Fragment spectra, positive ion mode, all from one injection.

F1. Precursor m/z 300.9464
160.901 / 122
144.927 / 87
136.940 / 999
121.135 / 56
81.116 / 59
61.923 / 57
Probably not a sample metabolite as such: salt cluster ion, C6H9O6Na2K2+. This scan alone may not settle the call. Estimated probability 0.95. RT = 5.6 min

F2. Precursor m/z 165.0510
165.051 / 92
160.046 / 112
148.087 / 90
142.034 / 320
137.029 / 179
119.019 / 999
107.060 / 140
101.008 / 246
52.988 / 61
Probably not a sample metabolite as such: magnesium adduct ion, MgC6H9N2O2+. Estimated probability 0.76. RT = 5.8 min

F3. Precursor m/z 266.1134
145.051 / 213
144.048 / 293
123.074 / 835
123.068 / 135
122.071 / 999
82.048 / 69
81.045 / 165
Fragments with one fitting formula: 145.051 C7H5N4+, 122.071 C6H8N3+, 81.045 C4H5N2+. RT = 5.6 min

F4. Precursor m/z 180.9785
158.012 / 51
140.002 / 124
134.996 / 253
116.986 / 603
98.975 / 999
Likely inorganic or metal-containing ion. Estimated probability 0.80. RT = 5.7 min

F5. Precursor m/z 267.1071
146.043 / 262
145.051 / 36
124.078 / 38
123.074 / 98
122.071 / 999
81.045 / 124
Fragments with one fitting formula: 122.071 C6H8N3+, 81.045 C4H5N2+. RT = 5.7 min

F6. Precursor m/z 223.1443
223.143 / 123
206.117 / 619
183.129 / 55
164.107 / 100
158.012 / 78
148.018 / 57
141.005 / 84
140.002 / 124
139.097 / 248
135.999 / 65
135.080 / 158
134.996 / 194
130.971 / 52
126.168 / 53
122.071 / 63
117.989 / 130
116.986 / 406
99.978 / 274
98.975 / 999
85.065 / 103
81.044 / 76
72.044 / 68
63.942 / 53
Best ion formula, uncertain: C12H19N2O2+. Much of the strong signal is not assigned to this ion. RT = 5.7 min

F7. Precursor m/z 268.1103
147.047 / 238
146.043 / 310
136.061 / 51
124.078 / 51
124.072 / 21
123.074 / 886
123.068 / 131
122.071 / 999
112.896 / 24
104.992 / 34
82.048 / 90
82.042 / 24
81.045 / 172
Fragments with one fitting formula: 122.071 C6H8N3+, 81.045 C4H5N2+. RT = 5.6 min

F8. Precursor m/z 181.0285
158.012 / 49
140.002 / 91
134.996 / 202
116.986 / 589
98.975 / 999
Probably not a sample metabolite as such: calcium adduct ion, CaC6H9N2O2+. Estimated probability 0.89. RT = 5.7 min

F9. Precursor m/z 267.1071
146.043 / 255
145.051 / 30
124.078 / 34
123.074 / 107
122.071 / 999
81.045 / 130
Fragments with one fitting formula: 122.071 C6H8N3+, 81.045 C4H5N2+. RT = 5.6 min

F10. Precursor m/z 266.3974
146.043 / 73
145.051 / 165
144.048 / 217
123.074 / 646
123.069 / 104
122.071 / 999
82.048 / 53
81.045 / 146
No annotation. RT = 5.6 min

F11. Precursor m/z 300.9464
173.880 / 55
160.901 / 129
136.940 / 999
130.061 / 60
Likely inorganic or metal-containing ion. Estimated probability 0.65. RT = 5.7 min

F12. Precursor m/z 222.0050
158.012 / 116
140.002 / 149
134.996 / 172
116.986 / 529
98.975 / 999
Probably not a sample metabolite as such: calcium adduct ion, CaC6H9NO4Na+. Estimated probability 0.94. RT = 5.7 min

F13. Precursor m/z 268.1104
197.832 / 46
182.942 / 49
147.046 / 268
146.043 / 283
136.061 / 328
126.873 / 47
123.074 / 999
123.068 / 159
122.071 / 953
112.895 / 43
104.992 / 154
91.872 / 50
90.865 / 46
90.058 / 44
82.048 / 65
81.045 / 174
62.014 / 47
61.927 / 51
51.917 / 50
Fragments with one fitting formula: 122.071 C6H8N3+, 81.045 C4H5N2+. RT = 5.7 min

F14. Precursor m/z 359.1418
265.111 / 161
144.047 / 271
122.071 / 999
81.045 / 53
Fragments with one fitting formula: 122.071 C6H8N3+, 81.045 C4H5N2+. RT = 5.6 min

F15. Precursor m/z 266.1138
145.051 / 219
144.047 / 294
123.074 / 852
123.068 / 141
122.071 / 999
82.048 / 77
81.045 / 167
Fragments with one fitting formula: 145.051 C7H5N4+, 122.071 C6H8N3+, 81.045 C4H5N2+. RT = 5.7 min

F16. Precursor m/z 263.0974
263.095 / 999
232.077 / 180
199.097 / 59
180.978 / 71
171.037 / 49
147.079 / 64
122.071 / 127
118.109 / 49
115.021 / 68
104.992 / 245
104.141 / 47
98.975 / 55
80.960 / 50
Ion formula C12H15N4OS+; adduct and structure open. RT = 5.6 min

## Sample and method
MS platform: Thermo Fusion
Method: positive ion mode
Material: metabolite standards
Run type: standard
Dataset: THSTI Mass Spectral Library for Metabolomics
Tags: metabolomics, standards
MassIVE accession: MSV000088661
